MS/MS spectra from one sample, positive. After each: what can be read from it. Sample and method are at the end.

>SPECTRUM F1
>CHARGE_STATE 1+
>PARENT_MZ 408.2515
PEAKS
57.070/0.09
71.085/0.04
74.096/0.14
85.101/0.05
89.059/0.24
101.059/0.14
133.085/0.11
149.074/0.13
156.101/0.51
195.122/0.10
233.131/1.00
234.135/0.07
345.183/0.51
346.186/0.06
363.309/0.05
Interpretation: Small ions: 156.101 C8H14NO2+, 133.085 C6H13O3+, 101.059 C5H9O2+, 89.059 C4H9O2+, 74.096 C4H12N+, 57.070 C4H9+. Commonly read as 89.059 (polyethylene glycol unit), though other structures fit. No formula scored well. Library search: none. Eluted at 13.7 min.

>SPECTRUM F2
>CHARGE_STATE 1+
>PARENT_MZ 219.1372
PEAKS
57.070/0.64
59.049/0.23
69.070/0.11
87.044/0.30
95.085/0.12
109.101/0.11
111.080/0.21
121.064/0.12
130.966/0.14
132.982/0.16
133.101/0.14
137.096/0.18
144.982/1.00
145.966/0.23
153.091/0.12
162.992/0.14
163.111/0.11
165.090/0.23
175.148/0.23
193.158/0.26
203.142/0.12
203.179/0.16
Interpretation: Losses from the precursor: CO2 to 175.148. Assigned ions: 87.044 C4H7O2+, 59.049 C3H7O+, 57.070 C4H9+. Ion formula probably C14H19O2+. Confidence 0.57. Eluted at 12.8 min.

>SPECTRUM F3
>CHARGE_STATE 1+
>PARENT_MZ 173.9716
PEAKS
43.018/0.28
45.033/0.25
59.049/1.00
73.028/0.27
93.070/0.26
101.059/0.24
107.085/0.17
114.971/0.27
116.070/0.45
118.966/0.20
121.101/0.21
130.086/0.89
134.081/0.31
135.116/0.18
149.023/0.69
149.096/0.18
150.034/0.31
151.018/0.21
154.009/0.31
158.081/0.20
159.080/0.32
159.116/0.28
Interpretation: No formula scored well. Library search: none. Eluted at 12.7 min.

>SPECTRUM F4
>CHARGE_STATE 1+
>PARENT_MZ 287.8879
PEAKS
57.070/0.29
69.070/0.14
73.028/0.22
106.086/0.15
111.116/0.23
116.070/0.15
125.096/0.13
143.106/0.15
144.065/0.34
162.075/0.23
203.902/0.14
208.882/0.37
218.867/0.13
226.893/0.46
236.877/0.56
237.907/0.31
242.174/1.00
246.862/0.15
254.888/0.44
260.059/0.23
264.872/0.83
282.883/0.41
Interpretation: Small ions: 73.028 C3H5O2+, 69.070 C5H9+, 57.070 C4H9+. No formula scored well. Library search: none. Eluted at 13.4 min.

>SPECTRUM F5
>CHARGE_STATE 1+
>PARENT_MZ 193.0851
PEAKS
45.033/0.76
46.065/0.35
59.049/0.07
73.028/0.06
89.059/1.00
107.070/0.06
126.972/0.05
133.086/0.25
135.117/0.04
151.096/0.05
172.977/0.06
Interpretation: Main product ions: 59.049 C3H7O+, 45.033 C2H5O+. Ion C11H13O3+, likely [M+H]+ of C11H12O3; structure open. Confidence 0.88. Eluted at 12.9 min.

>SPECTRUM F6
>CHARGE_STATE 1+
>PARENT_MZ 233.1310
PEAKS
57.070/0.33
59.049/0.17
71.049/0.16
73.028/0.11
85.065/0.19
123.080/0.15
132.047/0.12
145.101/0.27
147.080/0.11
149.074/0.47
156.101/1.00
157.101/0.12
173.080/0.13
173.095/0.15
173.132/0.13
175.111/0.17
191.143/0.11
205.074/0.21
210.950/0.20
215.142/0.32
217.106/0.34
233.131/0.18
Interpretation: Fragment formulas: 156.101 C8H14NO2+, 149.074 C5H13N2OS+. Ion formula probably C10H21N2O2S+. Confidence 0.75. Eluted at 13.8 min.

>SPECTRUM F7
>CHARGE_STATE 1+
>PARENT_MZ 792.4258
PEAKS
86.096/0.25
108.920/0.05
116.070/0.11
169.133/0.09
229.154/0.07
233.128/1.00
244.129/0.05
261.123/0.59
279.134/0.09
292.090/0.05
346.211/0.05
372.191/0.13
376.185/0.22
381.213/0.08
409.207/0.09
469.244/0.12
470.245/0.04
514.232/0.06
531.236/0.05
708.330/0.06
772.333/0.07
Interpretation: Small ions: 169.133 C9H17N2O+, 116.070 C5H10NO2+, 86.096 C5H12N+. Commonly read as 86.096 (leucine or isoleucine immonium), though other structures fit. No formula scored well. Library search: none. Eluted at 13.1 min.

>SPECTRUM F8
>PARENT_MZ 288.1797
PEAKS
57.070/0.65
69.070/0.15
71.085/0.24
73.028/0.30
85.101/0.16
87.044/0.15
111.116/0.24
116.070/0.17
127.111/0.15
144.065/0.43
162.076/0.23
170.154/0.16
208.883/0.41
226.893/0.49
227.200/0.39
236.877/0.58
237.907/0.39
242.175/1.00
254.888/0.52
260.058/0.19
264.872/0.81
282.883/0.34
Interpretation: Losses from the precursor: CH2O2 to 242.175, C8H13NO5 to 85.101. Fragments: 242.175 C13H24NO3+, 57.070 C4H9+. Ion C14H26NO5+, likely [M+H]+ of C14H25NO5; structure open. Confidence 0.87. Eluted at 13.5 min.

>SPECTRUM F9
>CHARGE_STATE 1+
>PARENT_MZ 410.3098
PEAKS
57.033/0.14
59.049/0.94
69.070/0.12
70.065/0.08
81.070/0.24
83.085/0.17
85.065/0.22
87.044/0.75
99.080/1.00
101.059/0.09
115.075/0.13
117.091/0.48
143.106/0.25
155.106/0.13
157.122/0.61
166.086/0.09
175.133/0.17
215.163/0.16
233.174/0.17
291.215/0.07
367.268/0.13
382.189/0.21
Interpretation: Peaks explained: 157.122 C9H17O2+, 99.080 C6H11O+, 87.044 C4H7O2+, 59.049 C3H7O+. Ion formula probably C20H44NO7+. Confidence 0.63. Eluted at 13.6 min.

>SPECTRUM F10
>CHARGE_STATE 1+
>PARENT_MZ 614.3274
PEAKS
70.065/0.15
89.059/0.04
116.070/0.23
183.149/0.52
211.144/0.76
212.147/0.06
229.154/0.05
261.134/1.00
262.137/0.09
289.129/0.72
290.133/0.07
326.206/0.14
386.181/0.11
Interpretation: Ion formula probably C30H44N7O7+. Confidence 0.57. Eluted at 12.7 min.

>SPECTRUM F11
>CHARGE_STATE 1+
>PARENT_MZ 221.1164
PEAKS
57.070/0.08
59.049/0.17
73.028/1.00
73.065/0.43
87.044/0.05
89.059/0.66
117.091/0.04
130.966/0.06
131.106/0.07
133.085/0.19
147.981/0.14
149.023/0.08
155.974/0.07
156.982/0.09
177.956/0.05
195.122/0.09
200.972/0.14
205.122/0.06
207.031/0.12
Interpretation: Main product ions: 73.065 C4H9O+, 73.028 C3H5O2+, 59.049 C3H7O+, 57.070 C4H9+. Ion C13H17O3+, likely [M+H]+ of C13H16O3; structure open. Confidence 0.86. Eluted at 13.3 min.

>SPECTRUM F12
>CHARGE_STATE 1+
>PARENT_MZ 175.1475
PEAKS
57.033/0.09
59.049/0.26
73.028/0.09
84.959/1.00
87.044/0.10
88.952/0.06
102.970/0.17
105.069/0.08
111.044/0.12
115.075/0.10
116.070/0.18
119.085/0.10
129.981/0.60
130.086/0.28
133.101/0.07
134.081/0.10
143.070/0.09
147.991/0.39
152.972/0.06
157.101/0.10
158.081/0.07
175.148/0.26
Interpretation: Losses from the precursor: C4H8 to 119.085. Ion formula C13H19+; adduct and structure open. Possibly formed in the source. Some main peaks are unassigned, so the spectrum may be mixed. Eluted at 13.0 min.

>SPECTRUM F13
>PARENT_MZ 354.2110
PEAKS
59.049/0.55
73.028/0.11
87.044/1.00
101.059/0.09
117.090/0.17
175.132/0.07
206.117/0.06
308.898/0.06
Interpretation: Fragments: 87.044 C4H7O2+, 59.049 C3H7O+. Ion formula probably C15H32NO8+. Confidence 0.65. Eluted at 13.4 min.

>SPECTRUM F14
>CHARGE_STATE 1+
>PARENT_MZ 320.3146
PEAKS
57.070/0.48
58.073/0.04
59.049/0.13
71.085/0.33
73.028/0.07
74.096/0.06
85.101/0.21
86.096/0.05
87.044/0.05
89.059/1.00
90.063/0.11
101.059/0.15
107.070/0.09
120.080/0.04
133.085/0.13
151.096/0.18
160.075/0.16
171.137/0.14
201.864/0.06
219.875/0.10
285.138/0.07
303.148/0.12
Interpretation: Fragments: 171.137 C10H19O2+, 101.059 C5H9O2+, 85.101 C6H13+, 71.085 C5H11+, 59.049 C3H7O+, 57.070 C4H9+. Ion formula probably C18H42NO3+. Confidence 0.70. Eluted at 12.9 min.
Ranked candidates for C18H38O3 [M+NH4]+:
  2-(2-tetradecoxyethoxy)ethanol, CCCCCCCCCCCCCCOCCOCCO (0.23)
  not listed (0.77)

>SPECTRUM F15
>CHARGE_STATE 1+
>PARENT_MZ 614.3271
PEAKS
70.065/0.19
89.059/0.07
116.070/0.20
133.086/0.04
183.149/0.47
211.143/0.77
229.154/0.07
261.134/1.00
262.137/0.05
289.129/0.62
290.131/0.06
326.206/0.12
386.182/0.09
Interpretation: Main product ions: 289.129 C14H17N4O3+, 261.134 C13H17N4O2+, 211.143 C11H19N2O2+, 183.149 C10H19N2O+. Ion formula probably C30H44N7O7+. Confidence 0.57. Eluted at 13.7 min.

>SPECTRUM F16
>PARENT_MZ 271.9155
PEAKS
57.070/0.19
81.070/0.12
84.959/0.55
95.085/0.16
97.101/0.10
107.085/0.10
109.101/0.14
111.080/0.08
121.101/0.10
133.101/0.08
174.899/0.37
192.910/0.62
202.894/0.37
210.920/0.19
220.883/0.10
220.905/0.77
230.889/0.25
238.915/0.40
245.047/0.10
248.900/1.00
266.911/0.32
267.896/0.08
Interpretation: Small ions: 57.070 C4H9+. No formula scored well. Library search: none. Eluted at 13.7 min.

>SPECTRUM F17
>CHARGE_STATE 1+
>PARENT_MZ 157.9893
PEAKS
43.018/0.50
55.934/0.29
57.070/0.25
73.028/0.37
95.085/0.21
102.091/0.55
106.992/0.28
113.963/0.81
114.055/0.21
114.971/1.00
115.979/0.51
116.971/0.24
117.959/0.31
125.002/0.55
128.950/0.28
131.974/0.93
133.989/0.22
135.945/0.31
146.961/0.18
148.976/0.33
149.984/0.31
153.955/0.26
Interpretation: Reads as iron adduct ion (FeC4H8NO2+). Confidence 0.97. Eluted at 13.7 min.

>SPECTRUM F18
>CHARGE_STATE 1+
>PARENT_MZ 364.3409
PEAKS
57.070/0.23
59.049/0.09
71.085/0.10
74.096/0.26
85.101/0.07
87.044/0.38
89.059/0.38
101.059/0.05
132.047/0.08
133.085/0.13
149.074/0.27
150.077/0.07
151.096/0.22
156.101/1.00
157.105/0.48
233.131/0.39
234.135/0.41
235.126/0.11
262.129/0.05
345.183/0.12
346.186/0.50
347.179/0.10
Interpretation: Ion formula probably C20H46NO4+. This spectrum alone may not be enough to confirm it. Eluted at 12.8 min.

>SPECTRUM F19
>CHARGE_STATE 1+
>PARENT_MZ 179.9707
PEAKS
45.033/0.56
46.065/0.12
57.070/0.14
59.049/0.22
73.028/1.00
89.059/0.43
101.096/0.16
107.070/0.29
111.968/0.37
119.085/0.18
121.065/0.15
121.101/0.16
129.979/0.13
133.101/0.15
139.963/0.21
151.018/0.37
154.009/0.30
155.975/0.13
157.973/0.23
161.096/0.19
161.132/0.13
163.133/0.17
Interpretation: No formula scored well. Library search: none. Eluted at 13.0 min.

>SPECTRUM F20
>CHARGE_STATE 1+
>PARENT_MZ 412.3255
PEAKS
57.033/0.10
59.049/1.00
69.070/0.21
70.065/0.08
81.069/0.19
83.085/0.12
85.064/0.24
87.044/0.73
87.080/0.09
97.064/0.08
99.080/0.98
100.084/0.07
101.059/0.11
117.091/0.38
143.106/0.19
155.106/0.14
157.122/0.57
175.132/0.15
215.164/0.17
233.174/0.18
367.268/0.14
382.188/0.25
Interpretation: Losses from the precursor: C2H7N to 367.268. Fragments: 99.080 C6H11O+, 87.044 C4H7O2+, 59.049 C3H7O+. Ion C20H46NO7+, likely [M+NH4]+ of C20H42O7; structure open. Confidence 0.90. Eluted at 13.6 min.

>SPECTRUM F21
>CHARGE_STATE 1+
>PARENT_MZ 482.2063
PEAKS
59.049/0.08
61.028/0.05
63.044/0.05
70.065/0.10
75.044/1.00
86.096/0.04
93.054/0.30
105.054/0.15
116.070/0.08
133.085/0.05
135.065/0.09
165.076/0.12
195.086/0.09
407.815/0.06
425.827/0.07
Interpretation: Small ions: 165.076 C6H13O5+, 135.065 C5H11O4+, 116.070 C5H10NO2+, 105.054 C4H9O3+, 93.054 C3H9O3+, 75.044 C3H7O2+, 70.065 C4H8N+, 59.049 C3H7O+. Candidate ion formulas, none certain: C16H36NO15+ (89% of fragment height). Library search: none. Eluted at 13.4 min.

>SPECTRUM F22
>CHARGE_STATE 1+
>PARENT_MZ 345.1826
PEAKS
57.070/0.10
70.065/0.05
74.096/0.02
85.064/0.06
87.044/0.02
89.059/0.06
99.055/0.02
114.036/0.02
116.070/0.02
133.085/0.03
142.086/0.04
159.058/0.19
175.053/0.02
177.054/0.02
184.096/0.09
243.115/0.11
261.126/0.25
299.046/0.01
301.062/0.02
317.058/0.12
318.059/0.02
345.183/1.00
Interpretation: Ion formula probably C16H29N2O4S+. Confidence 0.52. Eluted at 13.6 min.

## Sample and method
Organism: Archangium primigenium
Mass spectrometer: Orbitrap Fusion
Method: Orbitrap Fusion
Study: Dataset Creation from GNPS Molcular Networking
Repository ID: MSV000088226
